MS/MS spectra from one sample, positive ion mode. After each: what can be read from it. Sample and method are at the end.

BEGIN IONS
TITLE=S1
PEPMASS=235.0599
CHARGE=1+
81.0336 409 C5H5O+
109.0284 999 C6H5O2+
121.0282 92 C7H5O2+
207.0519 50
END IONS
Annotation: Tentatively Cirsiumaldehyde, O=Cc1ccc(COCc2ccc(C=O)o2)o1 or a related isomer (C12H10O5, [M+H]+). Confidence 0.59. Observed at 10 s.
Chance of each structure for C12H10O5 [M+H]+: Cirsiumaldehyde, O=Cc1ccc(COCc2ccc(C=O)o2)o1, p=0.29 | something else, p=0.71

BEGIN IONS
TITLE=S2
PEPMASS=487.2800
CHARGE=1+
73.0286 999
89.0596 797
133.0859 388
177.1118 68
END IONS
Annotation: Low-mass fragments fit 133.0859 C6H13O3+, 89.0596 C4H9O2+, 73.0286 C3H5O2+. Commonly read as 133.0859 (polyethylene glycol unit), 89.0596 (polyethylene glycol unit), though other structures fit. Tentative formulas, best first: C25H44O7P+ (score 0.27, explains 84%). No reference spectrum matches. Observed at 11 s.

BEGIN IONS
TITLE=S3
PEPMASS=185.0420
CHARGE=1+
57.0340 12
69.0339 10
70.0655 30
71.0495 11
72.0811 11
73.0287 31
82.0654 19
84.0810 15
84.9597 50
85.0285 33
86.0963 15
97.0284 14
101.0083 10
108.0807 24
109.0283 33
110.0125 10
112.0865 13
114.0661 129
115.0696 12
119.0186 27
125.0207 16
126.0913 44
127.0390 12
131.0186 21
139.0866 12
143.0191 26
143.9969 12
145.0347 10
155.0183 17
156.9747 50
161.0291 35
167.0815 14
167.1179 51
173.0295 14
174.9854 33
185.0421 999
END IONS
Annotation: Precursor loses C2H4O2 to 125.0207. Low-mass fragments fit 114.0661 C4H8N3O+, 85.0285 C4H5O2+, 73.0287 C3H5O2+, 71.0495 C4H7O+, 69.0339 C4H5O+, 57.0340 C3H5O+. No formula scored well. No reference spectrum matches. Observed at 15 s.

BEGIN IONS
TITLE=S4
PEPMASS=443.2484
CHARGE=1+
73.0286 999 C3H5O2+
89.0597 872 C4H9O2+
133.0859 498 C6H13O3+
177.1122 78 C8H17O4+
END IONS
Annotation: Ion C19H39O11+, likely [M+H]+ of C19H38O11; structure open. Confidence 0.76. Observed at 8 s.
Chance of each structure for C19H38O11 [M+H]+: O=COCCOCCOCCOCCOCCOCCOCCOCCOCCO (in silico), p=0.17 | O=C(O)CCOCCOCCOCCOCCOCCOCCOCCOCCO, p=0.05 | something else, p=0.78

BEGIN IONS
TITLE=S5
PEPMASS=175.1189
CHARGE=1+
60.0560 328
70.0654 999 C4H8N+
72.0810 118 C4H10N+
86.0601 58 C4H8NO+ (C2H7N3O lost)
87.0441 169 C4H7O2+ (C2H8N4 lost)
98.0600 66 C5H8NO+ (CH7N3O lost)
101.0597 89
112.0756 272
112.1119 43
113.0708 436 C5H9N2O+ (CH6N2O lost)
114.0549 174 C5H8NO2+ (CH7N3 lost)
115.0865 180 C5H11N2O+ (CH4N2O lost)
116.0705 490 C5H10NO2+ from *CCCC(N)C(=O)O
128.1069 53
130.0973 136 C5H12N3O+ (CH3NO lost)
140.1069 134
158.0808 47
158.0924 106 C6H12N3O2+ (NH3 lost)
158.1174 44
159.0764 673
175.1188 401 C6H15N4O2+ precursor
END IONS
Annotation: Likely Arginine, NC(N)=NCCCC(N)C(=O)O (C6H14N4O2, [M+H]+). Likely class: Carboxylic acids and derivatives. Confidence 0.89. Observed at 17 s.
Chance of each structure for C6H14N4O2 [M+H]+: Arginine, NC(N)=NCCCC(N)C(=O)O, p=0.89 | something else, p=0.11

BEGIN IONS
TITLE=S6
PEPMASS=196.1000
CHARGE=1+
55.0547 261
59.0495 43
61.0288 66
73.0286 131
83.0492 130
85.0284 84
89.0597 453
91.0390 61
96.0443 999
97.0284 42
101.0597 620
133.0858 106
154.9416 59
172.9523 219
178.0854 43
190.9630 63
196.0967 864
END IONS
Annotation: Tentative formulas, best first: C7H18NO3S+ (score 0.89, explains 78%). The first would be C7H17NO3S as [M+H]+. If C7H18NO3S+: main product ions: 133.0858 C6H13O3+, 101.0597 C5H9O2+, 97.0284 C5H5O2+, 96.0443 C5H6NO+, 91.0390 C3H7O3+, 89.0597 C4H9O2+, 85.0284 C4H5O2+, 83.0492 C5H7O+, 73.0286 C3H5O2+, 61.0288 C2H5O2+, 59.0495 C3H7O+, 55.0547 C4H7+. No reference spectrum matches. Observed at 18 s.

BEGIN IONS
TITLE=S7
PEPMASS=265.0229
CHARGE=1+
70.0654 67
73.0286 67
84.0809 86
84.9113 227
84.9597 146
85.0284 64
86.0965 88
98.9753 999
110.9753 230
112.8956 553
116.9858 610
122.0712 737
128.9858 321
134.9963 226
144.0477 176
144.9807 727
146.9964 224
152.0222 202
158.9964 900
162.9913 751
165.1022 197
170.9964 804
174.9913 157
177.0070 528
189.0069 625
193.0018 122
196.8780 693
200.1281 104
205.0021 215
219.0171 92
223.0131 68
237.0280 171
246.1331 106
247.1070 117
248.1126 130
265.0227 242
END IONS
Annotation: Likely calcium adduct ion: CaC7H13O8+. Confidence 0.97. Observed at 15 s.

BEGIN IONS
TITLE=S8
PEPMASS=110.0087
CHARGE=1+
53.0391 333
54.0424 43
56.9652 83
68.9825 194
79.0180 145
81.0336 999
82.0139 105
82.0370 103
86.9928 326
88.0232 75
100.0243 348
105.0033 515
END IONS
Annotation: Likely magnesium adduct ion: MgC3H4NO2+. Confidence 0.96. Observed at 15 s.

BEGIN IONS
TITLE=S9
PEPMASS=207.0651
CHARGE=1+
59.0498 147 C3H7O+
60.0451 186
69.0338 125 C4H5O+
73.0287 653 C3H5O2+
80.9483 57
81.0335 426 C5H5O+
83.0497 48 C5H7O+
84.9597 478
85.0286 84 C4H5O2+
87.0440 406 C4H7O2+
89.0597 310
95.0134 50 C5H3O2+
97.0284 327 C5H5O2+
105.0701 147 C8H9+
109.0284 999 C6H5O2+ (C5H6O2 lost)
110.0315 58
111.0444 61 C6H7O2+ (C5H4O2 lost)
116.9660 69
121.0286 310 C7H5O2+ (C4H6O2 lost)
123.0448 54 C7H7O2+ (C4H4O2 lost)
125.0237 176 C6H5O3+ (C5H6O lost)
127.0396 68 C6H7O3+ (C5H4O lost)
131.0704 85
133.0650 77 C9H9O+ (C2H2O3 lost)
137.0600 62 C8H9O2+ (C3H2O2 lost)
143.9972 193
147.0440 289 C9H7O2+ (C2H4O2 lost)
149.0601 136 C9H9O2+ (C2H2O2 lost)
149.0966 51
161.0599 331 C10H9O2+ (CH2O2 lost)
165.0550 57 C9H9O3+ (C2H2O lost)
179.0706 174 C10H11O3+ (CO lost)
184.9093 86
184.9700 203
189.0545 436 C11H9O3+ (H2O lost)
207.0654 590 C11H11O4+ precursor
END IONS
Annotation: Ion C11H11O4+, likely [M+H]+ of C11H10O4; structure open. Confidence 0.80. Observed at 11 s.

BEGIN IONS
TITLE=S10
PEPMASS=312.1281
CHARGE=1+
60.0448 65 C2H6NO+
69.0338 100 C4H5O+
72.0446 116 C3H6NO+
73.0286 140 C3H5O2+
81.0336 51 C5H5O+
84.0445 86 C4H6NO+
85.0285 321 C4H5O2+
89.0597 60 C4H9O2+
96.0443 101 C5H6NO+
97.0284 178 C5H5O2+
114.0549 122 C5H8NO2+
115.0390 125 C5H7O3+
118.0862 53 C5H12NO2+
126.0549 75 C6H8NO2+
127.0389 182 C6H7O3+
132.0655 783 C5H10NO3+
138.0549 68 C7H8NO2+
144.0656 212 C6H10NO3+
145.0496 100 C6H9O4+
150.0761 360 C5H12NO4+
156.0653 66 C7H10NO3+
162.0761 212 C6H12NO4+
168.0655 56 C8H10NO3+
174.0761 111 C7H12NO4+
180.0868 101 C6H14NO5+
186.0760 146 C8H12NO4+
198.0760 61 C9H12NO4+
204.0865 50 C8H14NO5+
210.0765 63 C10H12NO4+
228.0878 55
240.0867 120 C11H14NO5+ (H8O4 lost)
258.0970 356 C11H16NO6+ (3 H2O lost)
276.1080 999 C11H18NO7+ (2 H2O lost)
277.1113 55
294.1187 470 C11H20NO8+ (H2O lost)
312.1288 255 C11H22NO9+ precursor
END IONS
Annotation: Ion C11H22NO9+, likely [M+H]+ of C11H21NO9; structure open. Confidence 0.89. Observed at 17 s.

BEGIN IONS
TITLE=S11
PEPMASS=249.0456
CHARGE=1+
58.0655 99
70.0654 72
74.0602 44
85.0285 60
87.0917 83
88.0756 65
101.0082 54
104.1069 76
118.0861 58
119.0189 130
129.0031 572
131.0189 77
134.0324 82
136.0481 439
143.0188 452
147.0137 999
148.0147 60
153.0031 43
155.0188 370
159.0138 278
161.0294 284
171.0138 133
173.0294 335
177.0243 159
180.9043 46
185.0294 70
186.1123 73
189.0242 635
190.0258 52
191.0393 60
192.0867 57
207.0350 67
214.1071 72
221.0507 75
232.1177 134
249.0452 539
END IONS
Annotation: Precursor loses C2H4O2 to 189.0242. No formula scored well. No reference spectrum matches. Observed at 16 s.

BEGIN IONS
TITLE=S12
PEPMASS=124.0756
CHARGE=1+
56.9652 24
80.0496 133 C5H6N+ (C2H4O lost)
96.0443 76 C5H6NO+ (C2H4 lost)
96.0807 18 C6H10N+ (CO lost)
100.0242 36
101.0251 12
102.0220 9
109.0283 16
118.0346 9
119.0187 16
124.0755 999 C7H10NO+ precursor
END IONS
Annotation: Tentative composition C7H10NO+. This scan alone may not settle the call. Confidence 0.84. Observed at 17 s.
Chance of each structure for C7H9NO [M+H]+: 1-Ethyl-1H-pyrrole-2-carbaldehyde, CCn1cccc1C=O, p=0.18 | 2,6-dimethyl-1H-pyridin-4-one, Cc1cc(=O)cc(C)[nH]1, p=0.03 | something else, p=0.79

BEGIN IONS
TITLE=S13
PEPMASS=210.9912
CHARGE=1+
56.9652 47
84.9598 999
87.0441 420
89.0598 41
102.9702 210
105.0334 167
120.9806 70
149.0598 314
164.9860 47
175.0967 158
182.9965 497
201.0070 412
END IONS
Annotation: Precursor loses CO to 182.9965. Low-mass fragments fit 87.0441 C4H7O2+. No formula scored well. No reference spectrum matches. Observed at 10 s.

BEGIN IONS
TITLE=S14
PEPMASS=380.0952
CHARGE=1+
70.0653 6 C4H8N+
159.0058 35 C4H8KO4+
191.0386 29
199.0626 6
200.0440 71
260.0527 130 C8H15KNO6+
290.0642 12 C9H17KNO7+ (C3H6O3 lost)
380.0951 999 C12H23KNO10+ precursor
END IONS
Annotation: Ion C12H23KNO10+, likely [M+K]+ of C12H23NO10; structure open. Another ion of the same compound would help confirm this. Confidence 0.84. Observed at 16 s.

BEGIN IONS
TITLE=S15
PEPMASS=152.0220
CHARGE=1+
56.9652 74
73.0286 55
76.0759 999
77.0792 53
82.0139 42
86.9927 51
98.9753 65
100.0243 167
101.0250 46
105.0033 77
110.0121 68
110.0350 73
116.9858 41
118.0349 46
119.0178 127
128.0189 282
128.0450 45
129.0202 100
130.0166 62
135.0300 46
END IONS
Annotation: Low-mass fragments fit 73.0286 C3H5O2+. No formula scored well. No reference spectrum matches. Observed at 17 s.

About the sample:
Source given for the study: environmental samples
Mass spectrometer: Q Exactive
Preparation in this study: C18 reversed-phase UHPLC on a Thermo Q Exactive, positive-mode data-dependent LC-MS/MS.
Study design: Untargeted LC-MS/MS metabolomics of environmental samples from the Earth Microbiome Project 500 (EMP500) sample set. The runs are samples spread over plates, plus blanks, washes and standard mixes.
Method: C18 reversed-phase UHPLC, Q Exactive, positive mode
Data set: EMP 500 Metabolomics
Keywords: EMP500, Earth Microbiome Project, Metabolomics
